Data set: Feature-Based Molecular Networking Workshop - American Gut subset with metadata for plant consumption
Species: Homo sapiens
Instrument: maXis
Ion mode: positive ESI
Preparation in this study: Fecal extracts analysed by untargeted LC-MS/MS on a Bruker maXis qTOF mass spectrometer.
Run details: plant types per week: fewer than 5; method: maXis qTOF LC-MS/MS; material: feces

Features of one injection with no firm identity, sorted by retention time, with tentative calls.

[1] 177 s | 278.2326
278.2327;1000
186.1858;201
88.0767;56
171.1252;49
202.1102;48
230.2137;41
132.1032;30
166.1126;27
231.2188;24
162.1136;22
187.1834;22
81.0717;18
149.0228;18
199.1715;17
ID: Ion formula C14H32NO4+; adduct and structure open. This scan alone may not settle the call.
Peaks:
278.2327 C14H32NO4+ (precursor)
230.2137 C13H28NO2+ (CH4O2 lost)
186.1858 C11H24NO+ (C3H8O3 lost)
162.1136 C7H16NO3+
132.1032 C6H14NO2+
88.0767 C4H10NO+
Ranked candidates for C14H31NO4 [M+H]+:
3-[2,3-dihydroxypropyl(octyl)amino]propane-1,2-diol, CCCCCCCCN(CC(O)CO)CC(O)CO: 0.18
CCCCCCCC[N+]([O-])(CCO)CCOCCO (in silico): 0.12
other: 0.70

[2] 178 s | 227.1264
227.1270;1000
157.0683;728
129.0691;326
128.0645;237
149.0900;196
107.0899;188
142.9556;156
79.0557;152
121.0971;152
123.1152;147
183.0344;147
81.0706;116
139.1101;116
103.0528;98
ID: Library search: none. Formula: undetermined. Low-mass fragments fit 121.0971 C4H13N2O2+.

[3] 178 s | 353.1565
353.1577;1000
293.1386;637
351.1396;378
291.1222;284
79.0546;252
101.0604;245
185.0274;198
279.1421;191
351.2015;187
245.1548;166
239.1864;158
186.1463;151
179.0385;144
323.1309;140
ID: Best ion formula, uncertain: C16H26NaO7+. This scan alone may not settle the call.

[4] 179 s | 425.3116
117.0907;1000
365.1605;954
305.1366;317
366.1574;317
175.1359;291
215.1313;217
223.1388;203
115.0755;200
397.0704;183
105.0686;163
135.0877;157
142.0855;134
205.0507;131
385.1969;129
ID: [M+H]+ of C21H44O8; best candidate, uncertain: PPG (7), CC(O)COC(C)COC(C)COC(C)COC(C)COC(C)COC(C)CO.

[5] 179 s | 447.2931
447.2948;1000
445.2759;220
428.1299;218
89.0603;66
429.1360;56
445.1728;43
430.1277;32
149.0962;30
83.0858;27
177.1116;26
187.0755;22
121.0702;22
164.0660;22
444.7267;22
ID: Best ion formula, uncertain: C21H44NaO8+. Another ion of the same compound would help confirm this.

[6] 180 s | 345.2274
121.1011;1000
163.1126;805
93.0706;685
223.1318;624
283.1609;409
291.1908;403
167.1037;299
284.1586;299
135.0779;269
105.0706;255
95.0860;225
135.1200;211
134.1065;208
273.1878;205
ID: Best ion formula, uncertain: C18H33O6+. Some main peaks are unassigned, so the spectrum may be mixed.

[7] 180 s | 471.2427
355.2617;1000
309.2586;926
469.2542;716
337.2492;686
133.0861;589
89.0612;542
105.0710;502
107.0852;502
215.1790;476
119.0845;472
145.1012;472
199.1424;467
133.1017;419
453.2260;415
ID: Best ion formula, uncertain: C24H39O7S+.

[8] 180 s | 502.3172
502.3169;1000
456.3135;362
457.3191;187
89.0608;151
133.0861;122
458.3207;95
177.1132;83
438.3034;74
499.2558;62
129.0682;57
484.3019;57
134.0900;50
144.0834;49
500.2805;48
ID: Best ion formula, uncertain: C29H44NO6+.
Peaks:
502.3169 C29H44NO6+ (precursor)
457.3191 C28H43NO4+•
456.3135 C28H42NO4+ (CH2O2 lost)
438.3034 C28H40NO3+ (CH2O2 + H2O lost)

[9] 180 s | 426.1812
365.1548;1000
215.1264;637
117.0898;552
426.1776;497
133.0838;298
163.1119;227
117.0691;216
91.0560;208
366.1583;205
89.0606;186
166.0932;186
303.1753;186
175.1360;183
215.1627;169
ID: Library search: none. Formula: undetermined. Low-mass fragments fit 89.0606 C4H9O2+. Commonly read as 89.0606 (polyethylene glycol unit), though other structures fit.

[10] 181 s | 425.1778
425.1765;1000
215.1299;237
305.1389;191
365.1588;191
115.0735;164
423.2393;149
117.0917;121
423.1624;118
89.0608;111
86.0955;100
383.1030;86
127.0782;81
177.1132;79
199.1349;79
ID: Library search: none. Formula: undetermined. Precursor loses C2H4O2 to 365.1588. Low-mass fragments fit 89.0608 C4H9O2+, 86.0955 C5H12N+. Commonly read as 89.0608 (polyethylene glycol unit), 86.0955 (leucine or isoleucine immonium), though other structures fit.

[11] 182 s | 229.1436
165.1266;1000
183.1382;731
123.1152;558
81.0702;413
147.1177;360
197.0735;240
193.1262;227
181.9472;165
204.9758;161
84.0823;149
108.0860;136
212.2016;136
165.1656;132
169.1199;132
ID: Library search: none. Formula: undetermined. Precursor loses CH2O2 to 183.1382. Low-mass fragments fit 81.0702 C6H9+.

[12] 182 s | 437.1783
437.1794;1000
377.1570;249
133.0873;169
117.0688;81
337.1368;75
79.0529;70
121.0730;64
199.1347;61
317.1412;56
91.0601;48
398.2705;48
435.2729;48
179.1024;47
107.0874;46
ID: Best ion formula, uncertain: C20H30NaO9+. This scan alone may not settle the call.

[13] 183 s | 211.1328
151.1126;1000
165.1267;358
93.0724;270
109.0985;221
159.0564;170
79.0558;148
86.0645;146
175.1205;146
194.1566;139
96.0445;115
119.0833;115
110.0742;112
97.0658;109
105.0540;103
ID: C12H19O3+; most likely C12H18O3 as [M+H]+. No structure assigned. Some main peaks are unassigned, so the spectrum may be mixed.

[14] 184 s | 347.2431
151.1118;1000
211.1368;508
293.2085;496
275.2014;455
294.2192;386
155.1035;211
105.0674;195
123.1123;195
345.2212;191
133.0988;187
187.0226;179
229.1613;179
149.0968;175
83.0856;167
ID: Best ion formula, uncertain: C18H35O6+. This scan alone may not settle the call. Some main peaks are unassigned, so the spectrum may be mixed.

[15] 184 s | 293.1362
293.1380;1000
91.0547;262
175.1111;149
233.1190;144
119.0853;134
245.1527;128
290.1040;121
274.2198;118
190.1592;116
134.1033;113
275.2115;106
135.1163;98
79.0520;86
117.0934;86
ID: Best ion formula, uncertain: C14H22NaO5+.
